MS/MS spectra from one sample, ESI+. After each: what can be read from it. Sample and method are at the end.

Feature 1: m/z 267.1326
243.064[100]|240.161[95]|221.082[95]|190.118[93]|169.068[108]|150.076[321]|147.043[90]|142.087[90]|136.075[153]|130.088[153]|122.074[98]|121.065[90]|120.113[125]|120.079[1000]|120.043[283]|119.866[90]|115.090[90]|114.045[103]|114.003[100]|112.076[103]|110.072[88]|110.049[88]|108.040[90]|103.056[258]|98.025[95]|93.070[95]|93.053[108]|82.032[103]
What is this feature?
Tentative composition C13H19N2O4+. A better scan would help confirm this. RT = 40 s

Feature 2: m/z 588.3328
588.335[237] = C25H46N7O9+ (precursor)|424.251[137] = C15H34N7O7+ (loss of C10H12O2)|414.273[101]|371.230[106] = C19H33NO6+•|362.165[204] = C13H24N5O7+|353.219[128]|344.154[156]|329.183[128] = C16H27NO6+•|326.143[100] = C12H24NO9+|311.168[217]|272.168[121]|240.136[195]|227.176[270]|218.113[353] = C8H16N3O4+|216.098[129] = C8H14N3O4+|201.125[115] = C12H15N3+•|201.083[137]|200.179[99]|200.141[106]|200.102[125] = C6H12N6O2+•|199.180[671] = C11H23N2O+|199.103[115] = C4H15N4O5+|198.088[209] = C8H12N3O3+|187.111[99]|147.077[1000] = C5H11N2O3+|145.060[113] = C5H9N2O3+|130.049[203] = C5H8NO3+|86.098[307]
Identity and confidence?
C25H46N7O9+; most likely C25H45N7O9 as [M+H]+. No structure assigned. Class: Polypeptides. RT = 101 s

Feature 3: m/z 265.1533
244.165[101]|221.097[65]|199.078[62]|197.089[64]|196.150[64]|195.129[64]|191.086[65]|179.990[73]|170.062[89]|167.110[74]|138.062[64]|136.078[138]|130.085[113]|129.071[67]|126.075[60]|122.089[65]|121.085[235]|120.109[64]|120.080[1000] = C8H10N+ (loss of C6H11NO3)|113.069[71]|110.073[97]|109.990[87]|108.052[60]|107.049[64] = C7H7O+ (loss of C7H14N2O2)|103.054[464] = C8H7+ (loss of C6H14N2O3)|93.045[64] = C5H5N2+ (loss of C9H16O3)|91.055[69] = C7H7+ (loss of C7H14N2O3)|84.040[62]
What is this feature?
Tentative composition C14H21N2O3+. Class: Carboxylic acids and derivatives. RT = 104 s

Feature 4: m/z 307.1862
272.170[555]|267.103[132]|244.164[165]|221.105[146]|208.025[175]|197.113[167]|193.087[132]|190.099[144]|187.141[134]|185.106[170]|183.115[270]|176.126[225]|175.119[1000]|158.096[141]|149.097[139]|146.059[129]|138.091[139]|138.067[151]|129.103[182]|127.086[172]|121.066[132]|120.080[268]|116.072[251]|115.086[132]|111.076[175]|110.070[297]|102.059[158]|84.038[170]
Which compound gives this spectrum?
By mass alone: 127.086 C6H11N2O+, 115.086 C5H11N2O+. RT = 104 s

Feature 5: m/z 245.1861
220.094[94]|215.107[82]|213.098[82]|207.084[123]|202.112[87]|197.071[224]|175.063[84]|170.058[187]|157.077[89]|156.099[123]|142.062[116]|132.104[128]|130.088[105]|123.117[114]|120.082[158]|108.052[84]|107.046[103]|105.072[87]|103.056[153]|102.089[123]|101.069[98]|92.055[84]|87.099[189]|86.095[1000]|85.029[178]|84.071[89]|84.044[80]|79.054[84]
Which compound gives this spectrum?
By mass alone: 123.117 C9H15+, 85.029 C4H5O2+, 84.044 C4H6NO+, 79.054 C6H7+. RT = 105 s

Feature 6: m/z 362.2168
362.215[752] = C17H32NO7+ (precursor)|288.181[85] = C14H26NO5+ (loss of C3H6O2)|285.133[59] = C14H21O6+ (loss of C3H11NO)|241.141[84]|240.128[92]|239.127[899]|229.105[118]|215.140[84]|201.116[112]|188.072[78]|185.079[104]|183.103[175] = C13H13N+•|166.095[89]|165.091[1000] = C10H13O2+ (loss of C7H19NO5)|155.107[201] = C9H15O2+|147.080[148] = C10H11O+|144.102[234] = C7H14NO2+|141.091[80] = C8H13O2+|139.075[288] = C8H11O2+|137.096[749] = C9H13O+|136.075[81] = C8H10NO+|129.103[74]|120.081[63] = C8H10N+|109.101[291] = C8H13+|102.056[66]|96.088[97]|95.085[578] = C7H11+|85.029[417] = C4H5O2+
Which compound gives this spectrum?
A weak lead: CAR 10:1;O3, C17H31NO7, [M+H]+. RT = 108 s

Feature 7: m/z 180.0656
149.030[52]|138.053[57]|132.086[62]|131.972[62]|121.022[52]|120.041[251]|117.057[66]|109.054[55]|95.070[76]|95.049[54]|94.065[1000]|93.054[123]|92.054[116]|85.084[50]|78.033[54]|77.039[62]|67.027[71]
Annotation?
Precursor loses C3H2O3 to 94.065. Tentative formulas, best first: C9H10NO3+, score 0.77. If right, neutral C9H9NO3, [M+H]+. Under C9H10NO3+: assigned ions: 95.049 C6H7O+, 94.065 C6H8N+, 77.039 C6H5+. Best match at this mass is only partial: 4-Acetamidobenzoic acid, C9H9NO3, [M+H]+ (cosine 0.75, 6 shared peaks). RT = 110 s

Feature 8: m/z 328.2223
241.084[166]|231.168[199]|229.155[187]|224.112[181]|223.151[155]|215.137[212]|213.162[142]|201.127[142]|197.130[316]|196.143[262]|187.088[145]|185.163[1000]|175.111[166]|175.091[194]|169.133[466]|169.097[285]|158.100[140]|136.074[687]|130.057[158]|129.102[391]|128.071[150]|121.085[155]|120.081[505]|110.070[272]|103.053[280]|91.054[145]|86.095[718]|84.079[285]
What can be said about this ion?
Tentative composition C16H30N3O4+. A better scan would help confirm this. RT = 112 s

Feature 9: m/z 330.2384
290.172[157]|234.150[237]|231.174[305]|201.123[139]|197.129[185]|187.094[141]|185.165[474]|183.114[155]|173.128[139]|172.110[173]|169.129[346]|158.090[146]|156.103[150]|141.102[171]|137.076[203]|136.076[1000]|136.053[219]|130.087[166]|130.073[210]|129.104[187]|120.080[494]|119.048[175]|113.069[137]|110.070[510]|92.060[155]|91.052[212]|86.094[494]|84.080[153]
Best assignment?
Tentative composition C16H32N3O4+. The call may need more than this one scan. RT = 113 s

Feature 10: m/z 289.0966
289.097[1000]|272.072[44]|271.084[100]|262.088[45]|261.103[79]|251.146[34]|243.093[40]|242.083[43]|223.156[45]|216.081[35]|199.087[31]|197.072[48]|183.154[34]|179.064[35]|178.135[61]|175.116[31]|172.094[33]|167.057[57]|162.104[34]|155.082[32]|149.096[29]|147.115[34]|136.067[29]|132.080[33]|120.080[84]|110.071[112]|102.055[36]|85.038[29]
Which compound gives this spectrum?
Tentative composition C18H13N2O2+. RT = 115 s

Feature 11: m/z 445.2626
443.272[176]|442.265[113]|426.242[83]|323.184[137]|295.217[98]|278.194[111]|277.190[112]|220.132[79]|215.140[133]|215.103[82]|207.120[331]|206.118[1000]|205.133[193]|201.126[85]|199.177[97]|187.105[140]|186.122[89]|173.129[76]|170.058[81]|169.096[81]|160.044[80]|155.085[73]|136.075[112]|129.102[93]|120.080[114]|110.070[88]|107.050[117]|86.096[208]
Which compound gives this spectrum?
By mass alone: 173.129 C8H17N2O2+, 136.075 C8H10NO+, 129.102 C6H13N2O+, 86.096 C5H12N+. Often a marker: 86.096 (leucine or isoleucine immonium); isomers are possible. RT = 116 s

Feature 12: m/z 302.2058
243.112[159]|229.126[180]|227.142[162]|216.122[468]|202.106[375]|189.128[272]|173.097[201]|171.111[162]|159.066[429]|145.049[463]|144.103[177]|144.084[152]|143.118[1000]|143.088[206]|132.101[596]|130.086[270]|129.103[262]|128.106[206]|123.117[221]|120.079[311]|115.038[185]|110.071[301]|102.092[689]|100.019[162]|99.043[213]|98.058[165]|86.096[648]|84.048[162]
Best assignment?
By mass alone: 143.118 C7H15N2O+, 130.086 C6H12NO2+, 115.038 C5H7O3+, 110.071 C5H8N3+. Often a marker: 110.071 (histidine immonium); isomers are possible. RT = 117 s

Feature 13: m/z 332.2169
219.134[256] = C9H19N2O4+ (loss of C6H11NO)|219.072[136]|213.128[132]|209.131[159]|200.141[138]|196.102[134]|187.150[120]|176.087[132]|174.129[128]|173.128[1000] = C8H17N2O2+ (loss of C7H13NO3)|171.112[115]|169.096[124]|149.066[115]|147.112[122] = C6H15N2O2+ (loss of C9H15NO3)|147.078[128] = C8H9N3+•|136.077[132]|132.101[157]|131.086[146] = C10H11+|130.086[184] = C6H12NO2+|129.106[132]|128.109[194]|121.085[126]|120.079[373]|110.071[184] = C5H8N3+|107.087[136]|103.054[122] = C8H7+|95.086[132] = C7H11+|86.097[396] = C5H12N+
Which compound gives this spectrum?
Tentative composition C15H30N3O5+. A better scan would help confirm this. RT = 117 s.
Possible structures for C15H29N3O5 [M+H]+ (probability): Ser-Leu-Leu, CC(C)CC(NC(=O)C(CC(C)C)NC(=O)C(N)CO)C(=O)O: 8%; Thr-Val-Leu, CC(C)CC(NC(=O)C(NC(=O)C(N)C(C)O)C(C)C)C(=O)O: 7%; Ser-Ile-Ile, CCC(C)C(NC(=O)C(NC(=O)C(N)CO)C(C)CC)C(=O)O: 7%; Ser-Ile-Leu, CCC(C)C(NC(=O)C(N)CO)C(=O)NC(CC(C)C)C(=O)O: 4%; Ser-Leu-Ile, CCC(C)C(NC(=O)C(CC(C)C)NC(=O)C(N)CO)C(=O)O: 3%; other: 71%

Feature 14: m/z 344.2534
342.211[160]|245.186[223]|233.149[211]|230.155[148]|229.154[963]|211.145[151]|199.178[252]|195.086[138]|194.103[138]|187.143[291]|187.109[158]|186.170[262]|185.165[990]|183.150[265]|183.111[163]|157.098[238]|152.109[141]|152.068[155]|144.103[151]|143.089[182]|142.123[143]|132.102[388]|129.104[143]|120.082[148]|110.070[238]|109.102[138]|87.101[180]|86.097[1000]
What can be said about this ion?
Tentative composition C17H34N3O4+. A better scan would help confirm this. RT = 118 s

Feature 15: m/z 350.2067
285.188[75]|267.105[76]|251.128[61] = C14H19O4+ (loss of C4H9N3)|221.107[84] = C15H13N2+ (loss of C3H15NO4)|213.126[69] = C15H17O+ (loss of C3H11N3O3)|211.150[70]|199.107[68] = C9H15N2O3+ (loss of C9H13NO)|191.116[181]|187.110[63]|183.114[112] = C9H15N2O2+ (loss of C9H13NO2)|177.061[80]|171.116[74] = C13H15+ (loss of C5H13N3O4)|169.100[61]|166.084[81]|166.063[59]|163.108[75] = C6H15N2O3+ (loss of C12H13NO)|161.095[63]|159.118[57] = C12H15+ (loss of C6H13N3O4)|157.135[65]|147.115[68]|136.077[65]|132.101[58] = C6H14NO2+|121.083[94]|120.081[1000] = C8H10N+|110.071[152] = C5H8N3+|107.086[77] = C8H11+|103.055[70] = C8H7+|86.098[148]
Annotation?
C18H28N3O4+; most likely C18H27N3O4 as [M+H]+. No structure assigned. RT = 121 s.
Possible structures for C18H27N3O4 [M+H]+ (probability): Phe-Ala-Ile, CCC(C)C(NC(=O)C(C)NC(=O)C(N)Cc1ccccc1)C(=O)O: 34%; Ala-Phe-Leu, CC(C)CC(NC(=O)C(Cc1ccccc1)NC(=O)C(C)N)C(=O)O: 6%; Phe-Leu-Ala, CC(C)CC(NC(=O)C(N)Cc1ccccc1)C(=O)NC(C)C(=O)O: 6%; Ala-Phe-Ile, CCC(C)C(NC(=O)C(Cc1ccccc1)NC(=O)C(C)N)C(=O)O: 5%; Phe-Ile-Ala, CCC(C)C(NC(=O)C(N)Cc1ccccc1)C(=O)NC(C)C(=O)O: 5%; other: 44%

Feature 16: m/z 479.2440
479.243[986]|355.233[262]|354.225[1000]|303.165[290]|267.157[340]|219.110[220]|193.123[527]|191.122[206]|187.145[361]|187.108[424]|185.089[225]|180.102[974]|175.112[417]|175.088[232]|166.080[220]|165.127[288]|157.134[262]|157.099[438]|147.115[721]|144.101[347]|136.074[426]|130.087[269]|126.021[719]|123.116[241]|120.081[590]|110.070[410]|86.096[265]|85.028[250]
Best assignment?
By mass alone: 165.127 C11H17O+, 157.134 C8H17N2O+, 120.081 C8H10N+, 86.096 C5H12N+, 85.028 C4H5O2+. Often a marker: 120.081 (phenylalanine immonium), 86.096 (leucine or isoleucine immonium); isomers are possible. RT = 121 s

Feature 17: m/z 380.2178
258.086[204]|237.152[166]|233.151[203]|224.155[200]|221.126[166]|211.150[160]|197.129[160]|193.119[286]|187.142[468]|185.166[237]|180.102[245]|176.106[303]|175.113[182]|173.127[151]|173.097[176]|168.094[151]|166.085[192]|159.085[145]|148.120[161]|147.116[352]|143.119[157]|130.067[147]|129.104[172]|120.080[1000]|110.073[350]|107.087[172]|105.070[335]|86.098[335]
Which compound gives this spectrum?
By mass alone: 147.116 C11H15+, 120.080 C8H10N+, 105.070 C8H9+. Often a marker: 120.080 (phenylalanine immonium); isomers are possible. RT = 122 s

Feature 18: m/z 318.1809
303.189[131]|301.157[130]|196.095[189]|195.090[292]|188.071[104] = C11H10NO2+ (loss of C6H14N2O)|181.108[129]|180.102[1000] = C10H14NO2+ (loss of C7H10N2O)|178.089[165]|170.062[121]|159.092[150] = C10H11N2+ (loss of C7H13NO3)|152.069[105]|151.093[78]|150.091[337] = C9H12NO+ (loss of C8H12N2O2)|149.096[125] = C10H13O+ (loss of C7H11N3O2)|144.082[184]|135.077[112] = C4H11N2O3+ (loss of C13H13N)|134.055[78]|132.079[125]|130.063[116]|129.071[78] = C10H9+ (loss of C7H15N3O3)|124.076[335] = C7H10NO+ (loss of C10H14N2O2)|120.080[107] = C8H10N+ (loss of C9H14N2O3)|110.072[86] = C5H8N3+|109.101[80] = C8H13+|108.079[141]|107.086[93] = C8H11+|98.098[106]|84.084[85]
What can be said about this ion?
Tentative composition C17H24N3O3+. RT = 122 s.
Possible structures for C17H23N3O3 [M+H]+ (probability): tryptophylisoleucine, CCC(C)C(NC(=O)C(N)Cc1c[nH]c2ccccc12)C(=O)O: 7%; CC(C)CC(NC(=O)C(N)Cc1c[nH]c2ccccc12)C(=O)O: 4%; other: 89%

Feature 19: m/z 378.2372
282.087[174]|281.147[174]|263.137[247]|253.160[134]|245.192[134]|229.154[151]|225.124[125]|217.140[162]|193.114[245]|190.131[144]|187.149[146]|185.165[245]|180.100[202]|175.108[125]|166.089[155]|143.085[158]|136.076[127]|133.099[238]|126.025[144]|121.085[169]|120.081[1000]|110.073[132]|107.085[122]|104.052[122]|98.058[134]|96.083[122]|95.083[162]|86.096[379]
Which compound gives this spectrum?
The ion is C20H32N3O4+. A better scan would help confirm this. RT = 123 s

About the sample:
Species: Mus musculus
MS platform: impact
Study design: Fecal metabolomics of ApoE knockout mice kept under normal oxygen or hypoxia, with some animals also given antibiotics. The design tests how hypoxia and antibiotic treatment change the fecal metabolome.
Genotype: ApoE knockout
Material: feces
Study: ApoE-Knockout Mice Hypoxia Antibiotics
Keywords: Fecal, Mouse, Hypoxia
Accession: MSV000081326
